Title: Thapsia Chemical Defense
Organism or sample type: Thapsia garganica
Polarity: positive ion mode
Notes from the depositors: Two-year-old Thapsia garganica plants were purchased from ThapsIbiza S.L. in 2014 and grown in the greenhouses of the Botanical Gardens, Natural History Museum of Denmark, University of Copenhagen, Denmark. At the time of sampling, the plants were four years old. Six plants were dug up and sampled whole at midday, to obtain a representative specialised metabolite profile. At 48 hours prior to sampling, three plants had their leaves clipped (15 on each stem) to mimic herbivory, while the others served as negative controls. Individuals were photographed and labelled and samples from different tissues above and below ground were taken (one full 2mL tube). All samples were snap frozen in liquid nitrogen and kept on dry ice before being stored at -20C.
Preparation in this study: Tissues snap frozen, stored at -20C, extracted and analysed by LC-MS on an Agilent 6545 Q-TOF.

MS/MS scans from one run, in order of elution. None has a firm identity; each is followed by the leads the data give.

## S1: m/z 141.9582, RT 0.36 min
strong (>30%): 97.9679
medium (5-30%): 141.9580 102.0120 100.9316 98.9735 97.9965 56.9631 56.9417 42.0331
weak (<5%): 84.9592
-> Likely inorganic or metal-containing ion. Confidence 0.80.

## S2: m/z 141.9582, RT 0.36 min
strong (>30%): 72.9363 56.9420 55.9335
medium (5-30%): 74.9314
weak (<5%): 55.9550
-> Likely inorganic or metal-containing ion. Confidence 0.80.

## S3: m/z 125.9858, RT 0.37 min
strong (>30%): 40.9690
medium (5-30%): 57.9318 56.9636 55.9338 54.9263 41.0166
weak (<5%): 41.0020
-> Likely inorganic or metal-containing ion. Confidence 0.80.

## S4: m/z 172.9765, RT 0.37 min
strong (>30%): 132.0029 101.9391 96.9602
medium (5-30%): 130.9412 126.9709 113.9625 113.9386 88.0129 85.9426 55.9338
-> Likely inorganic or metal-containing ion. Confidence 0.80.

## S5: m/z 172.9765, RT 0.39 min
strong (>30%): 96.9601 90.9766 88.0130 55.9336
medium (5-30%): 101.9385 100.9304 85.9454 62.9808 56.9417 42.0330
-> Likely inorganic or metal-containing ion. Confidence 0.80.

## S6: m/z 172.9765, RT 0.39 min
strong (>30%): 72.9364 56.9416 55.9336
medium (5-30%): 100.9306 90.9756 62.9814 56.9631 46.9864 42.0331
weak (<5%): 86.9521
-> Likely inorganic or metal-containing ion. Confidence 0.80.

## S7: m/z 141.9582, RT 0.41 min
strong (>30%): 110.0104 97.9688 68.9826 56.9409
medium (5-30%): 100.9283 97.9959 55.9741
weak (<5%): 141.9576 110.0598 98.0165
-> Likely inorganic or metal-containing ion. Confidence 0.80.

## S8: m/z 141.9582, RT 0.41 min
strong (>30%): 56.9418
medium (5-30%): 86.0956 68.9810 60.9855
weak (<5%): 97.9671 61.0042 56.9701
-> Likely inorganic or metal-containing ion. Confidence 0.80.

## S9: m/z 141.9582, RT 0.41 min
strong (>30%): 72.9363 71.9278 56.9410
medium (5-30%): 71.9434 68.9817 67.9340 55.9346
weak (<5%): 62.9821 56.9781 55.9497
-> Likely inorganic or metal-containing ion. Confidence 0.80.

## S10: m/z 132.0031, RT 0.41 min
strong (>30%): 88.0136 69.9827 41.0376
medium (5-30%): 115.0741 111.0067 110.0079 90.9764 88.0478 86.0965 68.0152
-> Likely salt cluster ion: C3H4NO2Na2+. This scan alone may not settle the call. Confidence 0.94.

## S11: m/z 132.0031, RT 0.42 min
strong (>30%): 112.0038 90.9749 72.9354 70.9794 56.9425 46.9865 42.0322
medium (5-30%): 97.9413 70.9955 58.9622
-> Likely salt cluster ion: C3H4NO2Na2+. This scan alone may not settle the call. Confidence 0.94.

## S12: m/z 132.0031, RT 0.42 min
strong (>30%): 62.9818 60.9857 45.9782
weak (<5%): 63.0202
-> Likely inorganic or metal-containing ion. Confidence 0.80.

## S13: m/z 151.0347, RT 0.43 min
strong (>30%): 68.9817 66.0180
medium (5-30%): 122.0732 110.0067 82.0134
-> Tentative composition C3H7N2O5+. Another ion of the same compound would help confirm this. Confidence 0.70.

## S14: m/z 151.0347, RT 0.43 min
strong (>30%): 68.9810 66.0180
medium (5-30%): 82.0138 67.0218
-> Tentative composition C3H7N2O5+. Another ion of the same compound would help confirm this. Confidence 0.67.

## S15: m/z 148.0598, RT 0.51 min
strong (>30%): 56.0488 [C3H6N+ (loss of C2H4O4)]
medium (5-30%): 84.0439 [C4H6NO+ (loss of CH2O2 + H2O)] 77.0388 43.0411 41.0373 [C3H5+]
weak (<5%): 91.0523 56.0794 54.0410
-> Likely glutamic acid, NC(CCC(=O)O)C(=O)O (C5H9NO4, [M+H]+). Likely class: Carboxylic acids and derivatives. Confidence 0.90.
Structure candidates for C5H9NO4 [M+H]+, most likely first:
glutamic acid, NC(CCC(=O)O)C(=O)O (0.90)
other (0.10)
